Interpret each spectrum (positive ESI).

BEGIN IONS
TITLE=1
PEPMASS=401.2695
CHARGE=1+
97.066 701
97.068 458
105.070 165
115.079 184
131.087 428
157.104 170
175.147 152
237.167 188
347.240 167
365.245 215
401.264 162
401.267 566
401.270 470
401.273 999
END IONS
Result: Best ion formula, uncertain: C25H37O4+.

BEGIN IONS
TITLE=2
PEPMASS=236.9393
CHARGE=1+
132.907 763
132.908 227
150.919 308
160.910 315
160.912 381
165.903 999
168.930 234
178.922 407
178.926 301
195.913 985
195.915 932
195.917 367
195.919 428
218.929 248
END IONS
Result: Likely inorganic or metal-containing ion. (p = 0.80).

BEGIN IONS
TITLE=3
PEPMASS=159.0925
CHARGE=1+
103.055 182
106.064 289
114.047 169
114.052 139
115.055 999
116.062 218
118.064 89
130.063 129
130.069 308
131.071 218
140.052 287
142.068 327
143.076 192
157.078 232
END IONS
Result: Best ion formula, uncertain: C10H11N2+. This scan alone may not settle the call.

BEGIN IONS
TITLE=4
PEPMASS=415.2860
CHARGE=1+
97.065 999 C6H9O+
99.081 255 C6H11O+
105.069 346 C8H9+
119.085 279 C9H11+
129.071 443 C10H9+
151.113 261 C10H15O+
165.072 273
177.094 279
267.177 489 C19H23O+
285.185 501 C19H25O2+
285.187 331 C19H25O2+
286.189 349
337.176 313
415.284 923 precursor
END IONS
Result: Best ion formula, uncertain: C26H39O4+. (p = 0.53).
Possible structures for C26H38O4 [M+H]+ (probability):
13% CCCCCCC(=O)OC1CC2C3CCC(=O)C3(C)CCC2C2(C)CCC(=O)C=C12
6% Desoxycorticosterone pivalate, CC(C)(C)C(=O)OCC(=O)C1CCC2C3CCC4=CC(=O)CCC4(C)C3CCC12C
4% CCCCCCC(=O)OC1CCC2C3CC(=O)C4=CC(=O)CCC4(C)C3CCC12C
3% CCOC(=O)CCC1(O)C2CCC2C2C3CCC4=CC(=O)CCC4(C)C3CCC21C
74% none of these

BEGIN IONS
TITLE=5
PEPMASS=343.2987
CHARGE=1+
95.087 833 C7H11+
183.178 180
240.234 999 C15H30NO+
240.239 718
241.236 235
END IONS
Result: Best ion formula, uncertain: C19H39N2O3+. (p = 0.65).

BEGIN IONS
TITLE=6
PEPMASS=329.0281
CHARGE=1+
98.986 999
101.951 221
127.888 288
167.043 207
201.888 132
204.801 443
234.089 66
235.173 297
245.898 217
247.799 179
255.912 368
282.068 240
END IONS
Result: Likely inorganic or metal-containing ion. (p = 0.65).

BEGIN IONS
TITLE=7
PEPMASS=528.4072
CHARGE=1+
125.096 141 C8H13O+
133.091 116
206.154 116 C13H20NO+
221.140 94 C10H21O5+
221.144 89
283.163 102
317.271 96
371.228 804 C16H35O9+
423.334 101
511.387 999 C26H55O9+ (NH3 lost)
511.397 490
512.391 307
528.404 220
528.415 583 precursor
END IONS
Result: Tentatively CCCCCCCCCCOCCOCCOCCOCCOCCOCCOCCOCCO or a related isomer (C26H54O9, [M+NH4]+). This scan alone may not settle the call. (p = 0.64).
Possible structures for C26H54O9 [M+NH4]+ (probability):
64% CCCCCCCCCCOCCOCCOCCOCCOCCOCCOCCOCCO
36% none of these

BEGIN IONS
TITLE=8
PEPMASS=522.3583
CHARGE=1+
124.999 201 C2H6O4P+
125.001 91 C2H6O4P+
184.074 476 C5H15NO4P+
184.076 659 C12H10NO+
184.078 504
184.080 254
185.080 130
440.195 99
486.353 104
488.136 94
522.351 211 precursor
522.355 433 precursor
522.358 999 precursor
522.366 169
END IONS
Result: Best ion formula, uncertain: C26H53NO7P+. Class: Glycerophospholipids. (p = 0.79).

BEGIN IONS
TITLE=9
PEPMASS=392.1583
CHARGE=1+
121.031 166
149.024 439 C8H5O3+
149.026 999
149.028 126
150.029 71
150.031 148
347.323 36
373.152 86
END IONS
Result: Best ion formula, uncertain: C20H23N3NaO4+. (p = 0.64).

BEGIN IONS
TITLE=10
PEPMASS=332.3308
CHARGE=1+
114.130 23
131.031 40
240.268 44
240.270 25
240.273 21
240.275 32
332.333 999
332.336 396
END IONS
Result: Tentatively Benzyl-dimethyl-tetradecylammonium, CCCCCCCCCCCCCC[N+](C)(C)Cc1ccccc1 or a related isomer (C23H42N, [M]+).

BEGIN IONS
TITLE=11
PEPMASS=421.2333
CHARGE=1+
121.102 36 C9H13+
146.985 32 C4H4O4P+
203.043 41 C6H13NaO4P+
221.060 13
321.139 41
321.150 35
321.159 55
321.167 33
322.151 25
333.174 39
421.230 279 precursor
421.233 485 precursor
421.237 999 precursor
END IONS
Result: Tentatively Tri(butoxyethyl)phosphate, CCCCOCCOP(=O)(OCCOCCCC)OCCOCCCC (C18H39O7P, [M+Na]+). Class: Organic phosphoric acids and derivatives. (p = 0.64).
Possible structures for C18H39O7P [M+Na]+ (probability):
71% Tri(butoxyethyl)phosphate, CCCCOCCOP(=O)(OCCOCCCC)OCCOCCCC
3% 2-[2-(2-dodecoxyethoxy)ethoxy]ethyl dihydrogen phosphate, CCCCCCCCCCCCOCCOCCOCCOP(=O)(O)O
26% none of these

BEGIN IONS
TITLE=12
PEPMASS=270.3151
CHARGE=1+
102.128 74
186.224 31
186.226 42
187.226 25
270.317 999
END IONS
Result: Composition C18H40N+; not identified further.

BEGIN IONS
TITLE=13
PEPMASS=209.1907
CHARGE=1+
95.087 52 C7H11+
97.065 104 C6H9O+
97.066 107 C6H9O+
97.068 59
97.101 66 C7H13+
107.087 51 C8H11+
107.089 50
111.079 92 C7H11O+ (C7H14 lost)
111.081 489 C7H11O+ (C7H14 lost)
111.083 320
135.118 125 C10H15+ (C4H10O lost)
209.189 336 precursor
209.192 990 precursor
209.194 999
END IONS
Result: Best ion formula, uncertain: C14H25O+. (p = 0.59).

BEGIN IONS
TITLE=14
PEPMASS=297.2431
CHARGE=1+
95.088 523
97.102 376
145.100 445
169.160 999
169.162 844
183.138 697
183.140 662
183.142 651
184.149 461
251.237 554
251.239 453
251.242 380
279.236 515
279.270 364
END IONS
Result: Best ion formula, uncertain: C18H33O3+.

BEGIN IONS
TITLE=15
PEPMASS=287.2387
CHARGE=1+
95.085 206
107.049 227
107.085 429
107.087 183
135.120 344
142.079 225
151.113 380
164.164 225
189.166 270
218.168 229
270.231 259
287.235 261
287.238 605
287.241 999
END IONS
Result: Best ion formula, uncertain: C20H31O+.

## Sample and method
Listed for the study as a whole: Penicillium atramentosum, Vibrio cholerae O1 biovar El Tor
Instrument: timsTOF fleX
Preparation in this study: LC-TIMS-MS/MS and MALDI-TIMS-qTOF imaging on a timsTOF fleX; samples at 1 mg/mL in methanol.
Sample: method: timsTOF fleX
Study: TIMSCONVERT Raw Data LC-TIMS-MS/MS MALDI-TIMS-qTOF-DD MAALDI-TIMS-qTOF-IMS
